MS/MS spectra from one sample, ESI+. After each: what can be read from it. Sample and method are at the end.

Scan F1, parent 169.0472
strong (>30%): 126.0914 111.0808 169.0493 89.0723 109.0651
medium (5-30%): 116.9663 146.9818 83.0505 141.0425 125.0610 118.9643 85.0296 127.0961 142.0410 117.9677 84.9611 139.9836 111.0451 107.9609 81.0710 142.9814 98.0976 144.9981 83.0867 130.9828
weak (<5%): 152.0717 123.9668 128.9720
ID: Tentative composition C6H10NaO4+. This scan alone may not settle the call. Some main peaks are unassigned, so the spectrum may be mixed. RT 0.8 min.

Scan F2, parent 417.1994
strong (>30%): 192.0766 [C9H10N3O2+] 209.1032 [C9H13N4O2+]
medium (5-30%): 193.0804 289.0407 [C9H5N8O4+] 149.0708 [C8H9N2O+]
weak (<5%): 210.1063 175.0523 173.0824 140.0695 155.0717 290.0455 264.0483 217.1088 271.0331
ID: Tentative composition C18H25N8O4+. This ion alone may not settle the call. RT 0.8 min.

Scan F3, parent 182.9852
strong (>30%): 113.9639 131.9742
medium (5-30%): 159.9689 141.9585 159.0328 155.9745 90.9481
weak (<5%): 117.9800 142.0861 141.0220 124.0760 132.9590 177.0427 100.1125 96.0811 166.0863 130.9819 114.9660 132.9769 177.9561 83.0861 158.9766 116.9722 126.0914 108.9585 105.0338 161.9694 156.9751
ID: Likely inorganic or metal-containing ion. RT 0.8 min.

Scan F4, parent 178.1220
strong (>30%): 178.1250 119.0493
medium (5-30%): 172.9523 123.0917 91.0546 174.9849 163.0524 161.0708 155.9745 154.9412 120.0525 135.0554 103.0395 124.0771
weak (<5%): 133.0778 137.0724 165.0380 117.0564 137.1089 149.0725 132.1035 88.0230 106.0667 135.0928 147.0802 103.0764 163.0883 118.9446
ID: Composition C11H16NO+; not identified further. RT 0.8 min.

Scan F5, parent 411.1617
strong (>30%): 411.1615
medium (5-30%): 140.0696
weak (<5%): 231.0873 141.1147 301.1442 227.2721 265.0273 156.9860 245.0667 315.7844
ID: Composition C18H28NaO9+; not identified further. This ion alone may not settle the call. RT 0.8 min.

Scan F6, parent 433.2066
strong (>30%): 155.0701
medium (5-30%): 433.2064 [precursor] 173.0807 217.1068 [C10H17O5+] 111.0443 [C6H7O2+] 156.0735 389.1804 [C18H29O9+] 83.0497 [C5H7O+]
weak (<5%): 129.0546 [C6H9O3+] 127.0752 [C7H11O2+] 113.0598 101.0600 261.1326 174.0842 390.1825 199.0964 83.0859 218.1101 345.1531 137.0596 89.0236
ID: [M+H]+ of C20H32O10; best candidate, uncertain: 1,4,7,14,17,20-hexaoxacyclohexacosane-8,13,21,26-tetrone, O=C1CCCCC(=O)OCCOCCOC(=O)CCCCC(=O)OCCOCCO1. RT 0.8 min.
Structure candidates for C20H32O10 [M+H]+, most likely first: 1,4,7,14,17,20-hexaoxacyclohexacosane-8,13,21,26-tetrone, O=C1CCCCC(=O)OCCOCCOC(=O)CCCCC(=O)OCCOCCO1 (0.67); other (0.33)

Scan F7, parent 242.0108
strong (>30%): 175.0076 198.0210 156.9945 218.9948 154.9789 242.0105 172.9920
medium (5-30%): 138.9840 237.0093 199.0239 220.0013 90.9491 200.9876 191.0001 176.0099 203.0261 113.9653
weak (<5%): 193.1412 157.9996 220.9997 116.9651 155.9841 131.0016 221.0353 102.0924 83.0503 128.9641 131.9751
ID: Reads as iron adduct ion (FeC8H12NO4+). RT 0.8 min.

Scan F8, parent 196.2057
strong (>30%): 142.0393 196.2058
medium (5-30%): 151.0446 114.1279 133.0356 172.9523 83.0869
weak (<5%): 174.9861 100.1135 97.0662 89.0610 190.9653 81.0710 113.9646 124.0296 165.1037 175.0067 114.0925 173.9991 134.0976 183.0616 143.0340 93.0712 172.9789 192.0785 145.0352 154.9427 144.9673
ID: Composition C13H26N+; not identified further. This scan alone may not settle the call. Some main peaks are unassigned, so the spectrum may be mixed. RT 0.9 min.

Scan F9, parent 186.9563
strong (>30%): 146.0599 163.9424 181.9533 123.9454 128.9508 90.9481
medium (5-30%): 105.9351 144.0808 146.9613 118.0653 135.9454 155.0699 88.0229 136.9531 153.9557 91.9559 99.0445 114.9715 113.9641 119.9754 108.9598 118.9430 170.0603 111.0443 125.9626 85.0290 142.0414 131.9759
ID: Likely inorganic or metal-containing ion. RT 0.9 min.

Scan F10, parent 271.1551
strong (>30%): 123.0918 [C7H11N2+]
medium (5-30%): 124.0953 271.1570 [precursor] 149.0712 [C8H9N2O+] 106.0654 [C7H8N+]
weak (<5%): 103.0396 108.0687 89.0601 103.0754 210.9209 192.9096 186.2213 133.0859 100.0758 243.1695 200.0917 125.1071 84.9602 87.0446
ID: Likely formula C15H18N4O ([M+H]+, ion C15H19N4O+). RT 0.9 min.
Structure candidates for C15H18N4O [M+H]+, most likely first: 1,3-bis(5-amino-2-methylphenyl)urea, Cc1ccc(N)cc1NC(=O)Nc1cc(N)ccc1C (0.11); 1,3-bis(3-amino-4-methylphenyl)urea, Cc1ccc(NC(=O)Nc2ccc(C)c(N)c2)cc1N (0.11); 1,3-bis(3-amino-2-methylphenyl)urea, Cc1c(N)cccc1NC(=O)Nc1cccc(N)c1C (0.06); 1-(3-amino-4-methylphenyl)-3-(5-amino-2-methylphenyl)urea, Cc1ccc(NC(=O)Nc2cc(N)ccc2C)cc1N (0.04); other (0.68)

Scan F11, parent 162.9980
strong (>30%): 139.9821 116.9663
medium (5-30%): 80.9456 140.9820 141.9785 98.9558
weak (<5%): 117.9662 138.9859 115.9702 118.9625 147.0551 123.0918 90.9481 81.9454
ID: Likely inorganic or metal-containing ion. RT 0.9 min.

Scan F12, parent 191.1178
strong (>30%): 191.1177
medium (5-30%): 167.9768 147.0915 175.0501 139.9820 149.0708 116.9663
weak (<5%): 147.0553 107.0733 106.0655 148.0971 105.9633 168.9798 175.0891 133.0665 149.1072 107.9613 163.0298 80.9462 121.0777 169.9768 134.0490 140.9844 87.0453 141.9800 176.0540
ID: Tentative composition C11H15N2O+. This scan alone may not settle the call. RT 1.0 min.

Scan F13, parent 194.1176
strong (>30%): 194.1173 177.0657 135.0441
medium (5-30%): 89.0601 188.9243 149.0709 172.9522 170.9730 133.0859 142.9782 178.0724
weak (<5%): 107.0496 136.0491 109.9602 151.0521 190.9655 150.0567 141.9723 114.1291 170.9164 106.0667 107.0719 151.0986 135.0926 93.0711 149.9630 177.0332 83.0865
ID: Composition C11H16NO2+; not identified further. RT 1.0 min.

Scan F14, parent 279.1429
strong (>30%): 88.0762 [C4H10NO+] 149.0232 [C8H5O3+]
medium (5-30%): 192.0764 [C9H10N3O2+] 219.0763 [C11H11N2O3+] 128.0707 [C6H10NO2+] 193.1002 89.0610 173.0830 200.9212 218.9326 149.0725 [C8H9N2O+] 237.0892
weak (<5%): 155.0722 256.9119 228.9175 251.1659 150.0282 175.0519 89.0800 274.9217 193.0826 262.1212 84.9608 107.0715 114.0563 111.0452 236.1423 87.0451
ID: Likely formula C13H18N4O3 ([M+H]+, ion C13H19N4O3+). RT 1.0 min.

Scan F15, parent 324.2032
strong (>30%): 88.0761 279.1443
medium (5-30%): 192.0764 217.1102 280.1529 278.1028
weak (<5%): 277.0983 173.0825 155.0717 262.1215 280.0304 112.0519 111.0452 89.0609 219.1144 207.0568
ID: Precursor loses C2H7N to 279.1443. Small ions: 88.0761 C4H10NO+. Tentative formulas, best first: C14H30NO7+ (69% of fragment height). RT 1.0 min.

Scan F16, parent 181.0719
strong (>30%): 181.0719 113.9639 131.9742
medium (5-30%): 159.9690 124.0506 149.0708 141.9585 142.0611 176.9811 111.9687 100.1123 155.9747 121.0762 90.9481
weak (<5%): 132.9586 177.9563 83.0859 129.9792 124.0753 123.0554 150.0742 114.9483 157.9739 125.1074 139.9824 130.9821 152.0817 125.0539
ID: Composition C7H9N4O2+; not identified further. Some main peaks are unassigned, so the spectrum may be mixed. RT 1.0 min.

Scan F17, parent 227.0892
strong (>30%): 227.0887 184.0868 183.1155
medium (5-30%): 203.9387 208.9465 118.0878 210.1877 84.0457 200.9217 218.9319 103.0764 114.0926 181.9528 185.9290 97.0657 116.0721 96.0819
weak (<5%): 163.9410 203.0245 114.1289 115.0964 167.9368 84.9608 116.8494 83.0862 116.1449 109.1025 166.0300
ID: Likely inorganic or metal-containing ion. This scan alone may not settle the call. RT 1.0 min.

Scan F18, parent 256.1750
strong (>30%): 89.0602 [C4H9O2+ (*CCOCCO)] 239.1486 [C10H23O6+] 133.0859
medium (5-30%): 240.1560 140.0683 177.1124 [C8H17O4+ (*CCOCCOCCOCCO)] 151.0879 90.0645 151.0984 [C6H15O4+ (*OCCOCCOCCO)] 234.9553
weak (<5%): 134.0912 195.1261 123.1180 232.9338 200.9210 84.9607 81.0710 107.0712 104.1079 215.0929 218.9312 85.1021 103.0761 228.9148 123.0729 180.9415 246.9271 94.9364
ID: [M+NH4]+ of C10H22O6, probably pentaethylene glycol, OCCOCCOCCOCCOCCO. RT 1.0 min.
Structure candidates for C10H22O6 [M+NH4]+, most likely first: pentaethylene glycol, OCCOCCOCCOCCOCCO (0.89); other (0.11)

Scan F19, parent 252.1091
strong (>30%): 192.0766 [C9H10N3O2+] 235.0825 [C10H11N4O3+] 103.0393 [C4H7O3+] 191.0814 89.0602 [C4H9O2+] 209.1066
medium (5-30%): 87.0446 [C4H7O2+] 208.1077 103.0757 [C5H11O2+] 133.0859 149.0710 [C8H9N2O+] 175.0526 [C9H7N2O2+] 193.1001 252.1126 [precursor] 166.0975 [C8H12N3O+] 236.1053 131.0711 [C6H11O3+] 126.0931 [C7H12NO+] 219.0890 104.1084 193.0821 117.0560 [C5H9O3+] 175.0886 121.0877
weak (<5%): 107.0712 [C4H11O3+] 218.9315 209.1406 218.0580
ID: Likely formula C10H13N5O3 ([M+H]+, ion C10H14N5O3+). RT 1.0 min.

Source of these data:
Sample origin: Homo sapiens
MS platform: Q Exactive
Preparation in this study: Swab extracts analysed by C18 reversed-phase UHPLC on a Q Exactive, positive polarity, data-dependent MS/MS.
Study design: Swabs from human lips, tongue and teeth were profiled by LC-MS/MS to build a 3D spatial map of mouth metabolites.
Method: C18 RP-UHPLC, Q Exactive, positive mode
Material: mouth swab
Title: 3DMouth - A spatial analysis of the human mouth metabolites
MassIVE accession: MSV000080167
